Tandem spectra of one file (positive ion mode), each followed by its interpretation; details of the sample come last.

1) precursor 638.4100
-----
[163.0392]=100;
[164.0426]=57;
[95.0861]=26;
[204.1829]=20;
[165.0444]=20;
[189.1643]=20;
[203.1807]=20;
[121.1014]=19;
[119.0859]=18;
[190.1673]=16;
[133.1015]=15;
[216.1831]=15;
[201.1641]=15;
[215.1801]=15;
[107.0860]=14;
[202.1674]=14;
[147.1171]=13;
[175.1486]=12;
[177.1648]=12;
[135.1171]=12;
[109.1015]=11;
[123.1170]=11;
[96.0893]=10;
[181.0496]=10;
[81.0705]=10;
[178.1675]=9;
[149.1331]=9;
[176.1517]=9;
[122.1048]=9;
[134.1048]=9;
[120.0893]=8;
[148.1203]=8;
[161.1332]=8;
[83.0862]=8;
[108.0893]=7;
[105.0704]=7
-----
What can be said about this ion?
Small ions: 149.1331 C11H17+, 119.0859 C9H11+, 109.1015 C8H13+, 107.0860 C8H11+, 105.0704 C8H9+, 95.0861 C7H11+, 83.0862 C6H11+, 81.0705 C6H9+. Retention 380 s.

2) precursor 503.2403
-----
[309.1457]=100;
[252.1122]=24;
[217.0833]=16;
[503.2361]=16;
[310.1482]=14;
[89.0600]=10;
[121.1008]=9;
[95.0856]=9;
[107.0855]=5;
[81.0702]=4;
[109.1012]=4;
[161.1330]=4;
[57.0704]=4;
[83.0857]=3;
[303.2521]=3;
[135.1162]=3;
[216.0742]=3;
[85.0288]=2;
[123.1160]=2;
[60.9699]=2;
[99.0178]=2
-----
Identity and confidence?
Small ions: 95.0856 C7H11+, 89.0600 C4H9O2+. Retention 403 s.

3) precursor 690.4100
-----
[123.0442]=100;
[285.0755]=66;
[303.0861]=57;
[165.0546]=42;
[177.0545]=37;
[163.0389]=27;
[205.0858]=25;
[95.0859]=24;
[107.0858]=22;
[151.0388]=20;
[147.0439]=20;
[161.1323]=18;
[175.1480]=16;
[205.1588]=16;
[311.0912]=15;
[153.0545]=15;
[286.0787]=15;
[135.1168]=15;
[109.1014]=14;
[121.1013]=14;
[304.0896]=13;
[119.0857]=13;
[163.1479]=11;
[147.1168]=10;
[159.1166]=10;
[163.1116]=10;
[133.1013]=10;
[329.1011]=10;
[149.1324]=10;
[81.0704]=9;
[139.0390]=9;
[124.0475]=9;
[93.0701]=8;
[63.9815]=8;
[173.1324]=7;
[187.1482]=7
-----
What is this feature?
Small ions: 173.1324 C13H17+, 163.1479 C12H19+, 163.1116 C11H15O+, 161.1323 C12H17+, 153.0545 C8H9O3+, 149.1324 C11H17+, 139.0390 C7H7O3+, 123.0442 C7H7O2+, 119.0857 C9H11+, 109.1014 C8H13+, 107.0858 C8H11+, 95.0859 C7H11+, 93.0701 C7H9+, 81.0704 C6H9+. Retention 388 s.

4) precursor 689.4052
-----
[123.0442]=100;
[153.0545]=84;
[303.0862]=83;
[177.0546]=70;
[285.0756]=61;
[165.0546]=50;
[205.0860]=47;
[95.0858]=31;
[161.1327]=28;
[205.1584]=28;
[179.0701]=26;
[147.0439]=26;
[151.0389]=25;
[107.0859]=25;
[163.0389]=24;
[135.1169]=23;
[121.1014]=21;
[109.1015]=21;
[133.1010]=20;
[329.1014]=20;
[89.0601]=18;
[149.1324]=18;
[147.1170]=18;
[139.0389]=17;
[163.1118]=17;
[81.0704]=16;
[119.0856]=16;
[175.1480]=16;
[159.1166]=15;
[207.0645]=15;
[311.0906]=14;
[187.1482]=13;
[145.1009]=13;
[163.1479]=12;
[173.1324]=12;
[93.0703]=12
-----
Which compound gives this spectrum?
Small ions: 173.1324 C13H17+, 163.1479 C12H19+, 163.1118 C11H15O+, 161.1327 C12H17+, 153.0545 C8H9O3+, 149.1324 C11H17+, 139.0389 C7H7O3+, 123.0442 C7H7O2+, 119.0856 C9H11+, 109.1015 C8H13+, 107.0859 C8H11+, 95.0858 C7H11+, 93.0703 C7H9+, 89.0601 C4H9O2+, 81.0704 C6H9+. Commonly read as 89.0601 (polyethylene glycol unit), though other structures fit. Retention 409 s.

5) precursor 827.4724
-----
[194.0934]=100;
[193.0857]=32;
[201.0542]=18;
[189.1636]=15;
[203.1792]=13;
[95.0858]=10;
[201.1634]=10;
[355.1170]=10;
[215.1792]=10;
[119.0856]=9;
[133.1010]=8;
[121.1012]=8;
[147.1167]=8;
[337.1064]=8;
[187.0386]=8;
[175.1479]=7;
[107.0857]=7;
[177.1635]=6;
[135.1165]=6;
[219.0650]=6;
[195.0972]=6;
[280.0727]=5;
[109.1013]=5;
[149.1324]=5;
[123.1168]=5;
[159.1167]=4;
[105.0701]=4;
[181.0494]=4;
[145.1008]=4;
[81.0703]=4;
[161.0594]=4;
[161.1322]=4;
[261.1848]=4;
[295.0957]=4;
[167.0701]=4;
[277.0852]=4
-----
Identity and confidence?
Small ions: 119.0856 C9H11+, 109.1013 C8H13+, 107.0857 C8H11+, 95.0858 C7H11+. Retention 441 s.

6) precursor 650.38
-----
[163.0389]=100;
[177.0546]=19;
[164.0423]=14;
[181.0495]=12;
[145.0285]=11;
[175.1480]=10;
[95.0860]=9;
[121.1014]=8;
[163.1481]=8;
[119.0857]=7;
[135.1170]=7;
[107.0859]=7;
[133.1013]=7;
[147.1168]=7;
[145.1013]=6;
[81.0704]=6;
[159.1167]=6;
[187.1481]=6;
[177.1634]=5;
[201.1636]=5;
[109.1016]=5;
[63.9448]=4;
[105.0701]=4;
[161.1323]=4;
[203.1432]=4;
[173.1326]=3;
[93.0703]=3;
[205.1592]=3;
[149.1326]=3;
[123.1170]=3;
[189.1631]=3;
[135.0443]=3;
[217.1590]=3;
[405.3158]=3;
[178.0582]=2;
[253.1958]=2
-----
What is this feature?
Tentative composition C39H53O8+. What was isolated is the M+1 isotope of that ion. (p = 0.58). Retention 373 s.

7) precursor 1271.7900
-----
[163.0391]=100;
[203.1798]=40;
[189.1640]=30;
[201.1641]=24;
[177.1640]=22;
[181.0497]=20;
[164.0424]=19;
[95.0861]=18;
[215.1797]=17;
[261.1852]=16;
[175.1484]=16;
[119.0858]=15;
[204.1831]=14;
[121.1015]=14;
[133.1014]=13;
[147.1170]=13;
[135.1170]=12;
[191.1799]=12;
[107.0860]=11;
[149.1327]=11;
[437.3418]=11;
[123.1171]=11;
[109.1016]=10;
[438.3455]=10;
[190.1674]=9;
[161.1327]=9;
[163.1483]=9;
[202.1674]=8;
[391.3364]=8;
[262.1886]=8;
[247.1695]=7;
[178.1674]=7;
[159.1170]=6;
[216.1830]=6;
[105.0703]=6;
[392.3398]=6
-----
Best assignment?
Small ions: 163.1483 C12H19+, 161.1327 C12H17+, 149.1327 C11H17+, 119.0858 C9H11+, 109.1016 C8H13+, 107.0860 C8H11+, 105.0703 C8H9+, 95.0861 C7H11+. Retention 380 s.

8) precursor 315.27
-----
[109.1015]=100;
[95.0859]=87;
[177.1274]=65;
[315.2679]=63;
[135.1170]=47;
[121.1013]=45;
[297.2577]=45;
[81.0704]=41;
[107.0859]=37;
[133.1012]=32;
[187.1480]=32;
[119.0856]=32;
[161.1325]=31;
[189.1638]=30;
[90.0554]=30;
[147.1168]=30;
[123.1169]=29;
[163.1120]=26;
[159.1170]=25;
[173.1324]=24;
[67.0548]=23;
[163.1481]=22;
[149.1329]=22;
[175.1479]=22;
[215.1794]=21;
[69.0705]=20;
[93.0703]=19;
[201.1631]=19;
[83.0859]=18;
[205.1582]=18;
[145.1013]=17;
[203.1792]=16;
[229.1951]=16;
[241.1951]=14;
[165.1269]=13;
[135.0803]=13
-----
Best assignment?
Small ions: 173.1324 C13H17+, 163.1481 C12H19+, 163.1120 C11H15O+, 161.1325 C12H17+, 149.1329 C11H17+, 135.0803 C9H11O+, 119.0856 C9H11+, 109.1015 C8H13+, 107.0859 C8H11+, 95.0859 C7H11+, 93.0703 C7H9+, 90.0554 C3H8NO2+, 83.0859 C6H11+, 81.0704 C6H9+, 69.0705 C5H9+, 67.0548 C5H7+. Retention 432 s.

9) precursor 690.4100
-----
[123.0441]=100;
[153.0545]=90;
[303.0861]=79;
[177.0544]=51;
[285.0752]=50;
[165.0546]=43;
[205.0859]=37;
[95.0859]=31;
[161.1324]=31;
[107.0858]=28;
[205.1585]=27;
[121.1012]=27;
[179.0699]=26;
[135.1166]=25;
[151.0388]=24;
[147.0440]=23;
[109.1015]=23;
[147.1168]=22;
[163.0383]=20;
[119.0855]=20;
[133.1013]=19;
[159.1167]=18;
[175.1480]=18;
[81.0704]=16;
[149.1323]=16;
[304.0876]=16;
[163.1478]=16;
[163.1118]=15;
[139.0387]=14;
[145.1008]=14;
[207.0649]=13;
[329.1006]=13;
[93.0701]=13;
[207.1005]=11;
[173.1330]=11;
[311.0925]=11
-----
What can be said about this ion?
Small ions: 173.1330 C13H17+, 163.1478 C12H19+, 163.1118 C11H15O+, 161.1324 C12H17+, 153.0545 C8H9O3+, 149.1323 C11H17+, 139.0387 C7H7O3+, 123.0441 C7H7O2+, 119.0855 C9H11+, 109.1015 C8H13+, 107.0858 C8H11+, 95.0859 C7H11+, 93.0701 C7H9+, 81.0704 C6H9+. Retention 409 s.

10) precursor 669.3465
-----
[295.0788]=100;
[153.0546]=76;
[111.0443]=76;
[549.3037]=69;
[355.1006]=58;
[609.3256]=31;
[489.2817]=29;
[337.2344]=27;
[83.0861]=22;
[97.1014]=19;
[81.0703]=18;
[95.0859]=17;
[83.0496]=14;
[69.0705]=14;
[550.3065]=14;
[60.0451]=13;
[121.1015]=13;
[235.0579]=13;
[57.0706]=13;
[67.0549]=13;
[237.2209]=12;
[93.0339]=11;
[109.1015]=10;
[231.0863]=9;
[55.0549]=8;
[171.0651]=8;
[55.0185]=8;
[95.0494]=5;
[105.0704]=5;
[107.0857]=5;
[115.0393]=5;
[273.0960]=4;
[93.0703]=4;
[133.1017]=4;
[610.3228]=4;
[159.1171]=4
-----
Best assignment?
Small ions: 153.0546 C8H9O3+, 111.0443 C6H7O2+, 109.1015 C8H13+, 105.0704 C8H9+, 97.1014 C7H13+, 95.0859 C7H11+, 95.0494 C6H7O+, 93.0339 C6H5O+, 83.0861 C6H11+, 83.0496 C5H7O+, 81.0703 C6H9+, 69.0705 C5H9+, 67.0549 C5H7+, 55.0185 C3H3O+. Retention 464 s.

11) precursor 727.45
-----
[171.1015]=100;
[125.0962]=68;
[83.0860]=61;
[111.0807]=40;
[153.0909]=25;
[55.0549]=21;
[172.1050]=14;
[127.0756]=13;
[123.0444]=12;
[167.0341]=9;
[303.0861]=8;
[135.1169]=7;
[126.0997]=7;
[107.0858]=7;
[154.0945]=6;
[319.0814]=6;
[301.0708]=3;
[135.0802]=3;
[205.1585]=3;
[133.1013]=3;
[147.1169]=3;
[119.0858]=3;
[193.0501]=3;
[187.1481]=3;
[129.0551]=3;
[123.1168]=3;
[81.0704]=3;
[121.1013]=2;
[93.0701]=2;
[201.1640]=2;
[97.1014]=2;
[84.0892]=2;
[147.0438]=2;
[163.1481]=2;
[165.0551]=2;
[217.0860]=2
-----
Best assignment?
Small ions: 171.1015 C9H15O3+, 127.0756 C7H11O2+, 125.0962 C8H13O+, 123.0444 C7H7O2+, 111.0807 C7H11O+, 107.0858 C8H11+, 83.0860 C6H11+. Retention 363 s.

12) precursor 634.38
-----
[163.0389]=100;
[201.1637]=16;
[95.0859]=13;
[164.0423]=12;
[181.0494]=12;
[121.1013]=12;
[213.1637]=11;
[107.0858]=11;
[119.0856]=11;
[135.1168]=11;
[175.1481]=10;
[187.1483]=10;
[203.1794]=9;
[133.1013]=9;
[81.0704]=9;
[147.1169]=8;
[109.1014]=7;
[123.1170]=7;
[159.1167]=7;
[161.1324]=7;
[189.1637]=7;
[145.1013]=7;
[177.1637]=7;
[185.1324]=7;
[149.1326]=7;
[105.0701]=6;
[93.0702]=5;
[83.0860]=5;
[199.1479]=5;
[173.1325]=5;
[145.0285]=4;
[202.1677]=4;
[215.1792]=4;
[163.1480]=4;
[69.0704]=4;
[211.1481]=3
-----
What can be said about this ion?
Small ions: 161.1324 C12H17+, 149.1326 C11H17+, 119.0856 C9H11+, 109.1014 C8H13+, 107.0858 C8H11+, 105.0701 C8H9+, 95.0859 C7H11+, 93.0702 C7H9+, 83.0860 C6H11+, 81.0704 C6H9+. Retention 362 s.

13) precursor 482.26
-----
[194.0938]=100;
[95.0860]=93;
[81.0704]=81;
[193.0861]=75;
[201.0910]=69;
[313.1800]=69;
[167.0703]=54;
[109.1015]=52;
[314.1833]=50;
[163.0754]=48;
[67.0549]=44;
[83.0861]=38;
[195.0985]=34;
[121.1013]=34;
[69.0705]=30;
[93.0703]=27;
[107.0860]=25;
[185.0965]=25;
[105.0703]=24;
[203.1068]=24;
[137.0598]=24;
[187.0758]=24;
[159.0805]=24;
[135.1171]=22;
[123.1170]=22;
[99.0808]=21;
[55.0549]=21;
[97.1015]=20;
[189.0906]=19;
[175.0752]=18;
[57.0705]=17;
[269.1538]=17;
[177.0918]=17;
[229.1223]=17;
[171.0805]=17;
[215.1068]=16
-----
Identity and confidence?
Small ions: 109.1015 C8H13+, 107.0860 C8H11+, 105.0703 C8H9+, 99.0808 C6H11O+, 97.1015 C7H13+, 95.0860 C7H11+, 93.0703 C7H9+, 83.0861 C6H11+, 81.0704 C6H9+, 69.0705 C5H9+, 67.0549 C5H7+, 57.0705 C4H9+. Retention 404 s.

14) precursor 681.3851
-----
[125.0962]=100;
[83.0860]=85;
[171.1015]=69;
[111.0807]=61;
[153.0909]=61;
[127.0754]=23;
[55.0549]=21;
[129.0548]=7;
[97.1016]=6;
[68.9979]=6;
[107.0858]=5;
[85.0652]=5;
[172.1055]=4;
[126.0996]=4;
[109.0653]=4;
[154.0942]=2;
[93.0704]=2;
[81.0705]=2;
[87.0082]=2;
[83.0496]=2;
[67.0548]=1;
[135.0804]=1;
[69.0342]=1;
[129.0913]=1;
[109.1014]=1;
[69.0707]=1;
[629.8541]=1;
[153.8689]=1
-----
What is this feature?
Small ions: 171.1015 C9H15O3+, 129.0548 C6H9O3+, 127.0754 C7H11O2+, 125.0962 C8H13O+, 111.0807 C7H11O+, 107.0858 C8H11+, 97.1016 C7H13+, 83.0860 C6H11+. Retention 362 s.

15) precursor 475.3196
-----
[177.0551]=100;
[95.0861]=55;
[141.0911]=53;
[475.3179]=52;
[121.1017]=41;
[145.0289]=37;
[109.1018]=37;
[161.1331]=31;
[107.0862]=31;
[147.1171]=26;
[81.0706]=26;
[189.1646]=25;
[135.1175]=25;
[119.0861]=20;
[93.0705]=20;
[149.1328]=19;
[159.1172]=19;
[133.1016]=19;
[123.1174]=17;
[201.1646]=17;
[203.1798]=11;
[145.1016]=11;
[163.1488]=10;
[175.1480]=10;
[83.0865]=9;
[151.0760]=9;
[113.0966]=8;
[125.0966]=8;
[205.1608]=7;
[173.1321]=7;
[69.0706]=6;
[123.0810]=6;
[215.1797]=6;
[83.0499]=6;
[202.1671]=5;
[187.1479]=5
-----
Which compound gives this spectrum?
Small ions: 173.1321 C13H17+, 163.1488 C12H19+, 161.1331 C12H17+, 151.0760 C9H11O2+, 149.1328 C11H17+, 141.0911 C8H13O2+, 125.0966 C8H13O+, 123.0810 C8H11O+, 119.0861 C9H11+, 113.0966 C7H13O+, 109.1018 C8H13+, 107.0862 C8H11+, 95.0861 C7H11+, 93.0705 C7H9+. Retention 423 s.

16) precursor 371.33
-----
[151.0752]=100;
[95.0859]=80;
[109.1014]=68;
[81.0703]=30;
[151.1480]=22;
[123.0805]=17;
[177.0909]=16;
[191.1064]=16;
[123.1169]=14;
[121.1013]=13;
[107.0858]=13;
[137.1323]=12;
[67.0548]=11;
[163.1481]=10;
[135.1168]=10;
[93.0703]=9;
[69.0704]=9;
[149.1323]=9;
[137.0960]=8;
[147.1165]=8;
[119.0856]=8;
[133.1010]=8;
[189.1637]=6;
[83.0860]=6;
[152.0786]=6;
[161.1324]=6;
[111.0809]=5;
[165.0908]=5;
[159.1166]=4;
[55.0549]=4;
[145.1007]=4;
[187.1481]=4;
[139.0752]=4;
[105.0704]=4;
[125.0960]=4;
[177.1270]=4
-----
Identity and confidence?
Small ions: 163.1481 C12H19+, 161.1324 C12H17+, 151.1480 C11H19+, 149.1323 C11H17+, 137.1323 C10H17+, 137.0960 C9H13O+, 123.0805 C8H11O+, 119.0856 C9H11+, 111.0809 C7H11O+, 109.1014 C8H13+, 107.0858 C8H11+, 95.0859 C7H11+, 93.0703 C7H9+, 83.0860 C6H11+, 81.0703 C6H9+, 69.0704 C5H9+, 67.0548 C5H7+. Retention 433 s.

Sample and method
Sample origin: Euphorbiaceae
Mass spectrometer: Q-Exactive Plus
Preparation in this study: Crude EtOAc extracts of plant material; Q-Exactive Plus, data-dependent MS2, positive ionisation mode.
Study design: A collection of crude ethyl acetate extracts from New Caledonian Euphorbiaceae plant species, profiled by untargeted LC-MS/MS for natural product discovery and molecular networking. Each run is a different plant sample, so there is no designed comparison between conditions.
Setting: New Caledonia
Method: Q-Exactive Plus, ddMS2, positive mode
Material: plant crude extract
Extract: ethyl acetate
Study: New Caledonian Euphorbiaceae part1
Keywords: euphorbiaceae, new-caledonia
